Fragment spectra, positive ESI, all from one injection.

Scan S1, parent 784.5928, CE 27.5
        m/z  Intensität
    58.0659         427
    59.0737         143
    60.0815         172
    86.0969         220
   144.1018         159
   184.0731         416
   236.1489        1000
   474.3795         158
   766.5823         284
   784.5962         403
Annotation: Mass differences fit H2O to 766.5823. Low-mass fragments fit 144.1018 C7H14NO2+, 86.0969 C5H12N+. No confident formula. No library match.

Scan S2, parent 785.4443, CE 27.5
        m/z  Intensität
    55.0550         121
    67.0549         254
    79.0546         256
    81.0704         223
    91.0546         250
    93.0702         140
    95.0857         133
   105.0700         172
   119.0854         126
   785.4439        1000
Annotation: Low-mass fragments fit 119.0854 C9H11+, 105.0700 C8H9+, 95.0857 C7H11+, 93.0702 C7H9+, 91.0546 C7H7+, 81.0704 C6H9+, 79.0546 C6H7+. Possible markers: 91.0546 (benzyl or tropylium). No confident formula. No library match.

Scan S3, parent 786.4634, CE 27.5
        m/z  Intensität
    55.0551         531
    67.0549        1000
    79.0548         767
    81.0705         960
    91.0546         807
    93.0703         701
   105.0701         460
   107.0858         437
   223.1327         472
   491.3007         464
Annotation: Low-mass fragments fit 107.0858 C8H11+, 105.0701 C8H9+, 93.0703 C7H9+, 91.0546 C7H7+, 81.0705 C6H9+, 79.0548 C6H7+. Possible markers: 91.0546 (benzyl or tropylium). No confident formula. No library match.

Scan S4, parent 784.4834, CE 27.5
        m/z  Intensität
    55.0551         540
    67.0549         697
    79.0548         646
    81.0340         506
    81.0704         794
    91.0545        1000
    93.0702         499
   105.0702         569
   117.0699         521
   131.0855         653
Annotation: Likely formula C41H66O13 ([M+NH4]+, ion C41H70NO13+).
Annotated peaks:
55.0551 C4H7+
67.0549 C5H7+
79.0548 C6H7+
81.0340 C5H5O+
81.0704 C6H9+
91.0545 C7H7+
93.0702 C7H9+
105.0702 C8H9+
117.0699 C9H9+
131.0855 C10H11+

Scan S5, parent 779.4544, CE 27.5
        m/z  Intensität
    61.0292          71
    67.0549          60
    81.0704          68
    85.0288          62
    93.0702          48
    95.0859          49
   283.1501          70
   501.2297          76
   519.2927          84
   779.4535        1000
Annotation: Likely formula C40H68O13 ([M+Na]+, ion C40H68NaO13+).
Annotated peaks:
61.0292 C2H5O2+
67.0549 C5H7+
81.0704 C6H9+
85.0288 C4H5O2+
93.0702 C7H9+
95.0859 C7H11+
501.2297 C22H38NaO11+
519.2927 C27H44NaO8+
779.4535 precursor

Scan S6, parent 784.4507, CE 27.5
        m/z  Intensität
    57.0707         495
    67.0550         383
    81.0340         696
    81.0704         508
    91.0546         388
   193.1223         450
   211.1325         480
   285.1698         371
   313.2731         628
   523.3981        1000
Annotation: Tentatively the lipid SQDG 28:2;O2 (C37H66O14S, [M+NH4]+).
Annotated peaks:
57.0707 C4H9+
67.0550 C5H7+
81.0340 C5H5O+
81.0704 C6H9+
91.0546 C7H7+
193.1223 C12H17O2+
211.1325 C12H19O3+
285.1698 C15H25O5+
313.2731 C19H37O3+

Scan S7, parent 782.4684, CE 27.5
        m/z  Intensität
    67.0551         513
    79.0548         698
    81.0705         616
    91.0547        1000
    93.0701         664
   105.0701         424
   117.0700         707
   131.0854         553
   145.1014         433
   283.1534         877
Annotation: Low-mass fragments fit 145.1014 C11H13+, 131.0854 C10H11+, 117.0700 C9H9+, 105.0701 C8H9+, 93.0701 C7H9+, 91.0547 C7H7+, 81.0705 C6H9+, 79.0548 C6H7+. Possible markers: 91.0547 (benzyl or tropylium). No confident formula. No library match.

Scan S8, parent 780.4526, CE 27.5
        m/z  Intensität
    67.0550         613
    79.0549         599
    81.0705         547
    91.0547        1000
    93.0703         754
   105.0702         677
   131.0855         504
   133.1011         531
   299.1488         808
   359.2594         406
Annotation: Ion formula probably C41H66NO13+.
Annotated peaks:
67.0550 C5H7+
79.0549 C6H7+
81.0705 C6H9+
91.0547 C7H7+
93.0703 C7H9+
105.0702 C8H9+
131.0855 C10H11+
133.1011 C10H13+
299.1488 C15H23O6+
359.2594 C23H35O3+

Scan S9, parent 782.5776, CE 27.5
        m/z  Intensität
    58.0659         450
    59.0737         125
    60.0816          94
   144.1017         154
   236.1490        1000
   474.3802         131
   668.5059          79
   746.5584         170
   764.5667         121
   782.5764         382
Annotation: Mass differences fit H2O to 764.5667, 2 H2O to 746.5584. Low-mass fragments fit 144.1017 C7H14NO2+. No confident formula. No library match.

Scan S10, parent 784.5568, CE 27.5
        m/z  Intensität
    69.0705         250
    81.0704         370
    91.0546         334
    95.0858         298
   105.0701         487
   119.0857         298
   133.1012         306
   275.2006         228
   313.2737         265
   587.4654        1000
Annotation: Low-mass fragments fit 133.1012 C10H13+, 119.0857 C9H11+, 105.0701 C8H9+, 95.0858 C7H11+, 91.0546 C7H7+, 81.0704 C6H9+, 69.0705 C5H9+. Possible markers: 91.0546 (benzyl or tropylium). No confident formula. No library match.

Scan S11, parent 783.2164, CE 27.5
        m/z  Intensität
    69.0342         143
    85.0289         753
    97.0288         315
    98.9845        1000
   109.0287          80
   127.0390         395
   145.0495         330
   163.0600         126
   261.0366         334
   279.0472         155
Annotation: Low-mass fragments fit 145.0495 C6H9O4+, 127.0390 C6H7O3+, 109.0287 C6H5O2+, 97.0288 C5H5O2+, 85.0289 C4H5O2+. No confident formula. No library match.

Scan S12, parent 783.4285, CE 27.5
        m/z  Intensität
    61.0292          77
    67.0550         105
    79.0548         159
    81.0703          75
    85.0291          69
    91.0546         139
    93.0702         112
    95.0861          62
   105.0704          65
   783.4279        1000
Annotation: Low-mass fragments fit 105.0704 C8H9+, 95.0861 C7H11+, 93.0702 C7H9+, 91.0546 C7H7+, 81.0703 C6H9+. Possible markers: 91.0546 (benzyl or tropylium). No confident formula. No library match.

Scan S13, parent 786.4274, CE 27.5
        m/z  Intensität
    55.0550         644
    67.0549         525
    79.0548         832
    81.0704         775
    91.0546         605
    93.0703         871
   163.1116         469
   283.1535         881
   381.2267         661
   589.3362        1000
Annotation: Tentatively the lipid MGDG 30:7;O5 (C39H60O15, [M+NH4]+).
Annotated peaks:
55.0550 C4H7+
67.0549 C5H7+
79.0548 C6H7+
81.0704 C6H9+
91.0546 C7H7+
93.0703 C7H9+
163.1116 C11H15O+
283.1535 C15H23O5+
381.2267 C21H33O6+
589.3362 C33H49O9+ loss of C6H15NO6

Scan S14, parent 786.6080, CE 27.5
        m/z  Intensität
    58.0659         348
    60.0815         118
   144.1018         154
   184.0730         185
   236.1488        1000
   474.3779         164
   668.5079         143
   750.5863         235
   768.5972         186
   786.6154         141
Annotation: Mass differences fit H2O to 768.5972, 2 H2O to 750.5863. Low-mass fragments fit 144.1018 C7H14NO2+. No confident formula. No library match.

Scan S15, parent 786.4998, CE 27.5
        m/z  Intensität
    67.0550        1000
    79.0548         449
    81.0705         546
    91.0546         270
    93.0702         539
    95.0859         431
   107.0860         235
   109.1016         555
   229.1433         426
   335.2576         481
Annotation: Ion formula probably C41H72NO13+.
Annotated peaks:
67.0550 C5H7+
79.0548 C6H7+
81.0705 C6H9+
91.0546 C7H7+
93.0702 C7H9+
95.0859 C7H11+
107.0860 C8H11+
109.1016 C8H13+
229.1433 C12H21O4+
335.2576 C21H35O3+

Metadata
Study organism: Alsophila spinulosa
MS platform: Q Exactive
Title: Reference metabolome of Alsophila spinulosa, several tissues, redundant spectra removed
